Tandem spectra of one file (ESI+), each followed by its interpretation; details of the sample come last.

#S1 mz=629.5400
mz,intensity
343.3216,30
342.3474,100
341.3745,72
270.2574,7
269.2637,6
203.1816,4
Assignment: Ion formula probably C41H71O4+. The selected precursor is its M+2 isotope peak. It comes off at 1029 s.

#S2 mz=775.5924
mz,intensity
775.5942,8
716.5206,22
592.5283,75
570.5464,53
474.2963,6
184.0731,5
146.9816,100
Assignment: Ion formula probably C42H84N2O8P+. This scan alone may not settle the call. (p = 0.75). It comes off at 1166 s.
Assigned peaks: 184.0731 C5H15NO4P+; 474.2963 C24H45NO6P+; 592.5283 C37H70NO4+; 716.5206 C39H75NO8P+ (loss of C3H9N); 775.5942 C42H84N2O8P+ precursor

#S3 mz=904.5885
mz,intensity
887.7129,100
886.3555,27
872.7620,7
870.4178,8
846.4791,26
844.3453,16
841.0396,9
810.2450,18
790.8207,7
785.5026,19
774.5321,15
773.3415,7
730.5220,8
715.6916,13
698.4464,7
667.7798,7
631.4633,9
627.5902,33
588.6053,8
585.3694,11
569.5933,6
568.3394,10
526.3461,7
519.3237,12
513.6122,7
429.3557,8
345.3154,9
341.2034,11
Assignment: Ion formula probably C47H87NO13P+. This scan alone may not settle the call. It comes off at 1026 s.

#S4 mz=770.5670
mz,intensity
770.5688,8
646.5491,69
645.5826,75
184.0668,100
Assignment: Ion formula probably C43H81NO8P+. (p = 0.82). It comes off at 1094 s.
Assigned peaks: 645.5826 C42H77O4+; 646.5491 C37H77NO5P+; 770.5688 C43H81NO8P+ precursor

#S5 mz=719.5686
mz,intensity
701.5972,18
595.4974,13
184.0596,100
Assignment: Tentatively the lipid SM 34:1;O3 (C39H79N2O7P, [M+H]+). This scan alone may not settle the call. (p = 0.69). It comes off at 1053 s.
Assigned peaks: 184.0596 C8H10NO4+

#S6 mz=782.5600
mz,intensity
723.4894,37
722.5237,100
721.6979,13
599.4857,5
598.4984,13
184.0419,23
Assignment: Ion formula probably C42H82NNaO8P+. This scan alone may not settle the call. It comes off at 1150 s.

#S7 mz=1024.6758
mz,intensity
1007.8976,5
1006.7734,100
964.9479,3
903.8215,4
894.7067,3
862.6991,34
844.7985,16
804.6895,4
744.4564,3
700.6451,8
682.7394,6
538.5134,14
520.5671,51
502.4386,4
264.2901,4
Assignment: Ion formula probably C52H98NO18+. This scan alone may not settle the call. Much of the strong signal is not assigned to this ion. It comes off at 1068 s.

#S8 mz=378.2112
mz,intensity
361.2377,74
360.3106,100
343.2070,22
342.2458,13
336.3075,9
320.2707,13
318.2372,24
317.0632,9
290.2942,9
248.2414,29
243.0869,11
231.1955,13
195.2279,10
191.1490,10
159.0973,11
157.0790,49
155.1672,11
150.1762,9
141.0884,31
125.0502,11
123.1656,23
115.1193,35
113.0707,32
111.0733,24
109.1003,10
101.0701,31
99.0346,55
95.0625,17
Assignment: Low-mass fragments fit 113.0707 C5H9N2O+, 109.1003 C8H13+, 101.0701 C4H9N2O+. No confident formula. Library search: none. It comes off at 1022 s.

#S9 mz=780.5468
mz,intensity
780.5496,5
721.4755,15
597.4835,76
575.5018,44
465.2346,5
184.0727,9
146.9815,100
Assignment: Ion C42H80NNaO8P+, likely [M+Na]+ of C42H80NO8P; structure open. (p = 0.83). It comes off at 1150 s.
Assigned peaks: 146.9815 C2H5NaO4P+; 465.2346 C23H39NaO6P+; 721.4755 C39H71NaO8P+ (loss of C3H9N); 780.5496 C42H80NNaO8P+ precursor

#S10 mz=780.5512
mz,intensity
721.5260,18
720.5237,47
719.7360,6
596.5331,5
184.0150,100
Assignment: Likely the lipid PC 36:5 (C44H78NO8P, [M+H]+). This scan alone may not settle the call. (p = 0.79). It comes off at 1029 s.
Assigned peaks: 184.0150 C7H7NO3P+

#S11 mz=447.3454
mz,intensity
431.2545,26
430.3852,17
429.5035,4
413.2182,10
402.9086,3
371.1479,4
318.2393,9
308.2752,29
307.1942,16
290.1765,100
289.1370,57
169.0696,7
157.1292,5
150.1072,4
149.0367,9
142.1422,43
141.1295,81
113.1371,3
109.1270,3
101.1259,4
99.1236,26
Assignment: Ion formula probably C28H47O4+. This scan alone may not settle the call. Much of the strong signal is not assigned to this ion. It comes off at 1006 s.

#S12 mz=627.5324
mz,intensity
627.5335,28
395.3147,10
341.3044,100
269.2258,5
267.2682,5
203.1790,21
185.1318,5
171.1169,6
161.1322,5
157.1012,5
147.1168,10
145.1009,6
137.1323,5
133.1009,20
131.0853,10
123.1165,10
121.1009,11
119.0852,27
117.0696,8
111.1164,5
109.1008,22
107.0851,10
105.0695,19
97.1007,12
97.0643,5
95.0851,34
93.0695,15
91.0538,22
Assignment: Ion formula probably C41H71O4+. It comes off at 1042 s.
Assigned peaks: 91.0538 C7H7+; 93.0695 C7H9+; 95.0851 C7H11+; 97.0643 C6H9O+; 97.1007 C7H13+; 105.0695 C8H9+; 107.0851 C8H11+; 109.1008 C8H13+; 111.1164 C8H15+; 117.0696 C9H9+; 119.0852 C9H11+; 121.1009 C9H13+; 123.1165 C9H15+; 131.0853 C10H11+; 133.1009 C10H13+; 137.1323 C10H17+; 145.1009 C11H13+; 147.1168 C11H15+; 157.1012 C12H13+; 161.1322 C12H17+; 171.1169 C13H15+; 185.1318 C14H17+; 203.1790 C15H23+; 267.2682 C18H35O+; 269.2258 C20H29+; 341.3044 C21H41O3+; 395.3147 C24H43O4+; 627.5335 C41H71O4+ precursor

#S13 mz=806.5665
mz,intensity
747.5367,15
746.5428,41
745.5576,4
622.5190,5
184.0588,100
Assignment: Ion formula probably C46H81NO8P+. It comes off at 1118 s.

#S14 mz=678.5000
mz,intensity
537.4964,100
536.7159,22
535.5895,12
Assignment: Ion formula probably C44H69ClNO2+. This scan alone may not settle the call. Much of the strong signal is not assigned to this ion. It comes off at 1087 s.

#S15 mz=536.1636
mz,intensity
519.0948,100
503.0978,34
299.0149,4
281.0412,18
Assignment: Likely siloxane background ion. This scan alone may not settle the call. (p = 0.93). It comes off at 1125 s.

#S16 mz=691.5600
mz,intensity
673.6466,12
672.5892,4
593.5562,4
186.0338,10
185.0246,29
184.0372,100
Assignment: Likely inorganic or metal-containing ion. This scan alone may not settle the call. (p = 0.77). It comes off at 1031 s.

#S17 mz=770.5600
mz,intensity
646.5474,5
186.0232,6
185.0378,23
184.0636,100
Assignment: Ion formula probably C43H79NO8P+. The selected precursor is its M+2 isotope peak. (p = 0.51). It comes off at 1067 s.

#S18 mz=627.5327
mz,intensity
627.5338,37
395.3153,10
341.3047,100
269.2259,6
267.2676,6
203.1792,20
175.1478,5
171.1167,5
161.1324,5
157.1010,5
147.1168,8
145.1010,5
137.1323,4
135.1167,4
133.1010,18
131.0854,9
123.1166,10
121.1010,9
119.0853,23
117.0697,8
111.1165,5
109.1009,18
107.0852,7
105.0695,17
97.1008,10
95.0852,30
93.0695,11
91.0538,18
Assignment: Ion formula probably C41H71O4+. It comes off at 1021 s.
Assigned peaks: 91.0538 C7H7+; 93.0695 C7H9+; 95.0852 C7H11+; 97.1008 C7H13+; 105.0695 C8H9+; 107.0852 C8H11+; 109.1009 C8H13+; 111.1165 C8H15+; 117.0697 C9H9+; 119.0853 C9H11+; 121.1010 C9H13+; 123.1166 C9H15+; 131.0854 C10H11+; 133.1010 C10H13+; 137.1323 C10H17+; 145.1010 C11H13+; 147.1168 C11H15+; 157.1010 C12H13+; 161.1324 C12H17+; 171.1167 C13H15+; 175.1478 C13H19+; 203.1792 C15H23+; 267.2676 C18H35O+; 269.2259 C20H29+; 341.3047 C21H41O3+; 395.3153 C24H43O4+; 627.5338 C41H71O4+ precursor

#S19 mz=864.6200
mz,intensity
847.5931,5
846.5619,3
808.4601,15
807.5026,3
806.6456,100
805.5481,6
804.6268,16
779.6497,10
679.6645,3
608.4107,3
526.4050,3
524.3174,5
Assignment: Ion formula probably C46H90NO11S+. This scan alone may not settle the call. (p = 0.71). It comes off at 1045 s.
Assigned peaks: 805.5481 C43H81O11S+ (loss of C3H9N); 847.5931 C46H87O11S+ (loss of NH3)

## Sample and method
Source: Homo sapiens
Mass spectrometer: LTQ Velos ETD
Method: LC-MS/MS lipidomics, positive mode
Material: blood plasma
Data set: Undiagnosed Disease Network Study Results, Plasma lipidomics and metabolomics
